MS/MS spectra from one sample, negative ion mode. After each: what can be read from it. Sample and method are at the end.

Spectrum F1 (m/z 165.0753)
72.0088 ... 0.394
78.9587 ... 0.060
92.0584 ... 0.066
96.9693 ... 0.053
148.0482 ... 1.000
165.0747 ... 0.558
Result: Mass differences fit NH3 to 148.0482. It comes off at 4.2 min. Energy setting: 35.

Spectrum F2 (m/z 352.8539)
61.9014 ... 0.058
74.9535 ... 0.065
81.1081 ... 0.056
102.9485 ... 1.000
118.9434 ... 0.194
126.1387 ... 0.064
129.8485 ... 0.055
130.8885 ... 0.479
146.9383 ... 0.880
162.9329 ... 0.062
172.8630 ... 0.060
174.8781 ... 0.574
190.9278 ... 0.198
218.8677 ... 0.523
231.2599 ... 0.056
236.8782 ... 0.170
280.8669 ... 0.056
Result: Likely inorganic or metal-containing ion. It comes off at 4.3 min. Energy setting: 35.

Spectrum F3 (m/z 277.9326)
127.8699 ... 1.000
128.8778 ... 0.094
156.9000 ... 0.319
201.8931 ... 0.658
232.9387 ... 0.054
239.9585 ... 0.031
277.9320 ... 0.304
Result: Likely inorganic or metal-containing ion. It comes off at 4.5 min. Energy setting: 35.

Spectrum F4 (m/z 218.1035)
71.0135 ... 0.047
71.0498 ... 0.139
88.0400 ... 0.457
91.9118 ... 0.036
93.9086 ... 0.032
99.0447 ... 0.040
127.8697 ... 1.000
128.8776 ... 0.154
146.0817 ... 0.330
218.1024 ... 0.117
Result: [M-H]- of C9H17NO5: pantothenic acid, CC(C)(CO)C(O)C(=O)NCCC(=O)O. Much of the strong signal is not assigned to this ion. It comes off at 4.3 min. Energy setting: 35.

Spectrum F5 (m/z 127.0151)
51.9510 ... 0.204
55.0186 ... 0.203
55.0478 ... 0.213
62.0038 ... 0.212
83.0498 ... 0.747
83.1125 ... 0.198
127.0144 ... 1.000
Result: Tentative composition C4H3N2O3-. The spectrum may be mixed. It comes off at 4.6 min. Energy setting: 35.

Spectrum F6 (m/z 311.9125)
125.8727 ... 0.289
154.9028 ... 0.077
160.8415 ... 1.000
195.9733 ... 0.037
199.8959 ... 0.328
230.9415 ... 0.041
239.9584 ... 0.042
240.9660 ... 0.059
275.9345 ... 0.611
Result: Likely inorganic or metal-containing ion. It comes off at 4.5 min. Energy setting: 35.

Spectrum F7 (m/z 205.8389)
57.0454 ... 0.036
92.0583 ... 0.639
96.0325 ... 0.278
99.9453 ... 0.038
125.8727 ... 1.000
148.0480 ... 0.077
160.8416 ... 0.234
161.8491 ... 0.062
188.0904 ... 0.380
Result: Likely inorganic or metal-containing ion. This scan alone may not settle the call. The spectrum may be mixed. It comes off at 4.6 min. Energy setting: 35.

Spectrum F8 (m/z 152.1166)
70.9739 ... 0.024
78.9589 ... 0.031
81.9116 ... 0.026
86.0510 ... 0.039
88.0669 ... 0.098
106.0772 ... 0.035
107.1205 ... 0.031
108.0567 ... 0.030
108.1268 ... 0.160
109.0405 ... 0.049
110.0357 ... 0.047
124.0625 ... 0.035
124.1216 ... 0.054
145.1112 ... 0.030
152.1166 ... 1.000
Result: Mass differences fit CO to 124.1216, CO2 to 108.1268. It comes off at 4.6 min. Energy setting: 35.

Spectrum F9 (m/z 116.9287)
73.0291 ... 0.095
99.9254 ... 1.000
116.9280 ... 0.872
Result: Likely inorganic or metal-containing ion. This scan alone may not settle the call. It comes off at 4.2 min. Energy setting: 35.

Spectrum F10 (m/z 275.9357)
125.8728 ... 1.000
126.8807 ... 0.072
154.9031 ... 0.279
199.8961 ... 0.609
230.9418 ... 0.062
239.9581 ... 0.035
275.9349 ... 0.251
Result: Likely inorganic or metal-containing ion. It comes off at 4.5 min. Energy setting: 35.

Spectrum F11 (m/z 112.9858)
68.9954 ... 1.000 [CF3- loss of CO2]
112.9852 ... 0.031 [C2F3O2- precursor]
Result: [M-H]- of C2HF3O2; best candidate, uncertain: Trifluoroacetic acid, O=C(O)C(F)(F)F. Likely class: Carboxylic acids and derivatives. This scan alone may not settle the call. It comes off at 4.2 min. Energy setting: 35.
Ranked candidates for C2HF3O2 [M-H]-: Trifluoroacetic acid, O=C(O)C(F)(F)F: 0.54; 2,2-difluoro-2-hydroxyacetyl fluoride, O=C(F)C(O)(F)F: 0.10; 3,3,4-trifluorodioxetane, FC1OOC1(F)F: 0.04; other: 0.32

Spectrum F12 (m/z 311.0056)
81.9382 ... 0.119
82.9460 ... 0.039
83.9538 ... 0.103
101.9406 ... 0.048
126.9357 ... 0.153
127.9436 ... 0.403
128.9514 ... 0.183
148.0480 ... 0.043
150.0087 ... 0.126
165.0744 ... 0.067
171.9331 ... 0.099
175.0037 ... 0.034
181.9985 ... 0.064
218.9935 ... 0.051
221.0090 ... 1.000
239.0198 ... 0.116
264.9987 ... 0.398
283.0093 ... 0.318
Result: Mass differences fit CO to 283.0093, CH2O2 to 264.9987. It comes off at 4.2 min. Energy setting: 35.

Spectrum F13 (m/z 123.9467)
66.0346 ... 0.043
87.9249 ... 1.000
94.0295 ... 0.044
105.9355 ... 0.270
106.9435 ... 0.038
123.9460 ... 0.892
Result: Likely inorganic or metal-containing ion. It comes off at 4.2 min. Energy setting: 35.

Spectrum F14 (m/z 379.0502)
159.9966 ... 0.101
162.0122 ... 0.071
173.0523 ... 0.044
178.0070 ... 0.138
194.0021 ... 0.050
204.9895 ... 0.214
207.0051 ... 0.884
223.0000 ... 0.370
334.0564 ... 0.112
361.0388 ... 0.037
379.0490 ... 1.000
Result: Unassigned. It comes off at 4.5 min. Energy setting: 35.

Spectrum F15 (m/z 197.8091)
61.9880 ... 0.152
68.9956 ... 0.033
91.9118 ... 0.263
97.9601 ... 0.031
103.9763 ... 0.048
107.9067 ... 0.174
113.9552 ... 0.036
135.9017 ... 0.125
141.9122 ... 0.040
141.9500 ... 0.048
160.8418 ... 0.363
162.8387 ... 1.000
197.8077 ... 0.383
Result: Likely inorganic or metal-containing ion. It comes off at 4.6 min. Energy setting: 35.

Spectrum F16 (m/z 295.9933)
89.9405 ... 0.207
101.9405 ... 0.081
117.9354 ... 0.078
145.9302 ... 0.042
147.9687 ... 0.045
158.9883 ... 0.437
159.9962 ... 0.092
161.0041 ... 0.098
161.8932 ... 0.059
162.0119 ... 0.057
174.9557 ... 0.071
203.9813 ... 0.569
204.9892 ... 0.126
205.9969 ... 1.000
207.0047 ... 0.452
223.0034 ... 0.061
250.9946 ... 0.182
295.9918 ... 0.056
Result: Formula candidates: C6H7N3O9P- 0.38. It comes off at 4.5 min. Energy setting: 35.

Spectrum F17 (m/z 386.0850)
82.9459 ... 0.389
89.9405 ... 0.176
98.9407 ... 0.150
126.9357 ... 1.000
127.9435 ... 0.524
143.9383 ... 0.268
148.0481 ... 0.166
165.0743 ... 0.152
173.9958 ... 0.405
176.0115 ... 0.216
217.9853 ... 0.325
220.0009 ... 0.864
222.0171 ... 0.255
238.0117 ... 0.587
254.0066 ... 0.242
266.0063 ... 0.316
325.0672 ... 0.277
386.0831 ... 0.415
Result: Probably not a sample metabolite as such: iron adduct ion, FeC8H25N3O9Na-. It comes off at 4.2 min. Energy setting: 35.

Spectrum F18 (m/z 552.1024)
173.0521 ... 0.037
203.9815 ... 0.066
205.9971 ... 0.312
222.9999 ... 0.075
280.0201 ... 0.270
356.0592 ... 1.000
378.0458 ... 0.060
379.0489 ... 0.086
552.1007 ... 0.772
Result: Formula candidates: C15H28N3O15P2- 0.44. It comes off at 4.5 min. Energy setting: 35.

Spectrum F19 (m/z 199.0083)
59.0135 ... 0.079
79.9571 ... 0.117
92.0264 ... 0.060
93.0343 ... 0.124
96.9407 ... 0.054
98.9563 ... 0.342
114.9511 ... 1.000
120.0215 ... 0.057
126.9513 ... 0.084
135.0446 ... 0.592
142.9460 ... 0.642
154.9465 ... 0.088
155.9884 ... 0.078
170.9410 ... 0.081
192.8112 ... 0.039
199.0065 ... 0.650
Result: Likely formula C8H8O4S ([M-H]-, ion C8H7O4S-). Much of the strong signal is not assigned to this ion. The spectrum may be mixed. It comes off at 4.4 min. Energy setting: 35.

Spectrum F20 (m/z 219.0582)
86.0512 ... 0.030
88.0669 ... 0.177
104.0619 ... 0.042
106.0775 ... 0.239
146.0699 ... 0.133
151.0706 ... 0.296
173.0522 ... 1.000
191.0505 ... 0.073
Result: Mass differences fit CH2O2 to 173.0522. Formula candidates: C12H12O2P- 0.18. It comes off at 4.5 min. Energy setting: 35.

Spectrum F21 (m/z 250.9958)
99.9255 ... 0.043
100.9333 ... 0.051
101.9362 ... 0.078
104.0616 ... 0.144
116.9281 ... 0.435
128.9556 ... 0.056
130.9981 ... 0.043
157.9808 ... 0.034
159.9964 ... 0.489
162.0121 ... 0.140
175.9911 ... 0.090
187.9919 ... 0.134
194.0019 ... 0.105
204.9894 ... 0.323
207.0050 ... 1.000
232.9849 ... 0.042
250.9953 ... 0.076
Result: Mass differences fit CO2 to 207.0050, CH2O2 to 204.9894. It comes off at 4.5 min. Energy setting: 35.

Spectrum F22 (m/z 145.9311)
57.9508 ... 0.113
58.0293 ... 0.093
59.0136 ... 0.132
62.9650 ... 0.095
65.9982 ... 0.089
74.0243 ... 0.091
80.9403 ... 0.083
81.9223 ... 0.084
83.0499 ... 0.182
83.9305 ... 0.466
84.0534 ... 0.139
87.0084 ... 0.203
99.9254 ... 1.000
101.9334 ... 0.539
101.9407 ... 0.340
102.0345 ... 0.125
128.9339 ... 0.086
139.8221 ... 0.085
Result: Likely inorganic or metal-containing ion. It comes off at 4.2 min. Energy setting: 35.

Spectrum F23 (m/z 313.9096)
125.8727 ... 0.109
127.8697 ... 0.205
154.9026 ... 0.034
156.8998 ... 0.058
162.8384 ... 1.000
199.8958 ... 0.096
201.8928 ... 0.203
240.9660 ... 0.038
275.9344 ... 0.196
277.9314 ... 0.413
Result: Likely inorganic or metal-containing ion. It comes off at 4.5 min. Energy setting: 35.

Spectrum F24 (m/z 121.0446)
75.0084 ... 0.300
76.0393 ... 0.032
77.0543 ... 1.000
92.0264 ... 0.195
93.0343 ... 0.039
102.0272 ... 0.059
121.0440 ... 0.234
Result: Mass differences fit CO2 to 77.0543. It comes off at 4.2 min. Energy setting: 35.

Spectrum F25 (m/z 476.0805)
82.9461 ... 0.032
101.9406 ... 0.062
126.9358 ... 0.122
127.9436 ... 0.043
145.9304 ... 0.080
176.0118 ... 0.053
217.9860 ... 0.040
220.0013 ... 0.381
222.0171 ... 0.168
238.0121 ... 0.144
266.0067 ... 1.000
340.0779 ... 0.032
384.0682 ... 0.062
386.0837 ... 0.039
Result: Probably not a sample metabolite as such: iron adduct ion, FeC16H26N3O8S-. It comes off at 4.2 min. Energy setting: 35.

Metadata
Sample origin: Homo sapiens
MS platform: Thermo Orbitrap Fusion Lumos Tribrid
Sample: clinical group: leukemia; material: pre-infusion CD19 CAR-T cells; method: reversed-phase negative mode; sample source: CAR-T cells; outcome: Short term responders
Dataset: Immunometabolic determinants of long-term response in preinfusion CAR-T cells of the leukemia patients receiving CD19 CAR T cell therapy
